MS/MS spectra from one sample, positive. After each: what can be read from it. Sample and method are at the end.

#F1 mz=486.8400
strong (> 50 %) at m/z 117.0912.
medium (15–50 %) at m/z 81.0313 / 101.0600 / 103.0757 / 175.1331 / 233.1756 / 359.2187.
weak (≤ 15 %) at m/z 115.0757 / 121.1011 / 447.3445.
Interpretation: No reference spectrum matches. Formula: undetermined. Small ions: 121.1011 C9H13+, 117.0912 C6H13O2+, 115.0757 C6H11O2+, 103.0757 C5H11O2+, 101.0600 C5H9O2+. Observed at 626 s.

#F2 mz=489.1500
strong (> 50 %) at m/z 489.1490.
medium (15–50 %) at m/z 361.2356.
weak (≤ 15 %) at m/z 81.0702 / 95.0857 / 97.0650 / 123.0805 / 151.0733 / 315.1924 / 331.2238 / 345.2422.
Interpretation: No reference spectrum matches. Formula: undetermined. Small ions: 123.0805 C8H11O+, 97.0650 C6H9O+, 95.0857 C7H11+. Observed at 629 s.

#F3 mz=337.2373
strong (> 50 %) at m/z 337.2376 [precursor].
medium (15–50 %) at m/z 277.2159 [C18H29O2+] / 319.2254.
weak (≤ 15 %) at m/z 95.0857 [C7H11+] / 109.1013 [C8H13+] / 121.1012 [C9H13+] / 134.0602 / 160.0758 / 161.0794 / 291.2303.
Interpretation: Ion formula C20H33O4+; adduct and structure open. A better scan would help confirm this. Observed at 639 s.

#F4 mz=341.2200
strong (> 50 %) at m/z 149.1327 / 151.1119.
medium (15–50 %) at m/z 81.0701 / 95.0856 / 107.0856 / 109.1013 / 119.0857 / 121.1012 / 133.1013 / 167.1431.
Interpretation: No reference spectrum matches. Formula: undetermined. Small ions: 167.1431 C11H19O+, 151.1119 C10H15O+, 149.1327 C11H17+, 133.1013 C10H13+, 121.1012 C9H13+, 119.0857 C9H11+, 109.1013 C8H13+, 107.0856 C8H11+, 95.0856 C7H11+, 81.0701 C6H9+. Observed at 648 s.

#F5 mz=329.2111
strong (> 50 %) at m/z 101.0599 [C5H9O2+].
medium (15–50 %) at m/z 97.0649 [C6H9O+] / 129.0548 [C6H9O3+] / 149.0965 [C10H13O+].
weak (≤ 15 %) at m/z 79.0545 [C6H7+] / 93.0700 [C7H9+] / 105.0701 [C8H9+] / 177.0912 [C11H13O2+] / 185.1329 [C14H17+] / 329.2104 [precursor].
Interpretation: Tentatively the lipid FA 20:7;O methyl ester (C21H28O3, [M+H]+). Observed at 649 s.

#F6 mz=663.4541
strong (> 50 %) at m/z 383.1413 [C22H24O4P+] / 439.2038 [C26H32O4P+] / 495.2664 [C30H40O4P+] / 551.3291 [C34H48O4P+].
medium (15–50 %) at m/z 327.0781 [C18H16O4P+] / 607.3922 [C38H56O4P+].
weak (≤ 15 %) at m/z 663.4584 [precursor].
Interpretation: Likely Tris(2,4-di-tert-butylphenyl)phosphate, CC(C)(C)c1ccc(OP(=O)(Oc2ccc(C(C)(C)C)cc2C(C)(C)C)Oc2ccc(C(C)(C)C)cc2C(C)(C)C)c(C(C)(C)C)c1 (C42H63O4P, [M+H]+). Likely class: Organic phosphoric acids and derivatives. Observed at 672 s.
Ranked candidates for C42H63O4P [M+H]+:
- Tris(2,4-di-tert-butylphenyl)phosphate, CC(C)(C)c1ccc(OP(=O)(Oc2ccc(C(C)(C)C)cc2C(C)(C)C)Oc2ccc(C(C)(C)C)cc2C(C)(C)C)c(C(C)(C)C)c1 0.76
- tris(3,5-ditert-butylphenyl) phosphate, CC(C)(C)c1cc(OP(=O)(Oc2cc(C(C)(C)C)cc(C(C)(C)C)c2)Oc2cc(C(C)(C)C)cc(C(C)(C)C)c2)cc(C(C)(C)C)c1 0.04
- something else 0.20

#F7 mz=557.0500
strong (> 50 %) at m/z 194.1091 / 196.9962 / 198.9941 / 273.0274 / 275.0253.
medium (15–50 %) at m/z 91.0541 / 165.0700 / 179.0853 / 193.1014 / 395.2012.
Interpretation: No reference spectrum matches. Formula: undetermined. Small ions: 91.0541 C7H7+. Observed at 675 s.

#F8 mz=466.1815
strong (> 50 %) at m/z 107.0856 [C8H11+] / 149.1326 [C11H17+] / 151.1119 [C10H15O+] / 223.1697 [C14H23O2+] / 431.1451 [C24H28ClO3S+].
medium (15–50 %) at m/z 81.0702 [C6H9+] / 95.0856 [C7H11+] / 109.1013 [C8H13+] / 133.1012 [C10H13+] / 303.2310 [C20H31O2+].
Interpretation: Best ion formula, uncertain: C24H33ClNO4S+. Observed at 684 s.

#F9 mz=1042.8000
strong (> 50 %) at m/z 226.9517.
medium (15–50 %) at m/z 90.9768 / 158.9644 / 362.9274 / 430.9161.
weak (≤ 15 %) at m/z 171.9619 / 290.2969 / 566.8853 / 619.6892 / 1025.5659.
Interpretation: Probably not a sample metabolite as such: salt cluster ion, C15H11O26F6Na14+. Observed at 785 s.

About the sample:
Organism: Pseudo-nitzschia hasleana
MS platform: Q-Exactive
Extract: filtered (DOM)
Material: culture dissolved organic matter
Data set: Pseudonitzschia Metabolomes
Accession: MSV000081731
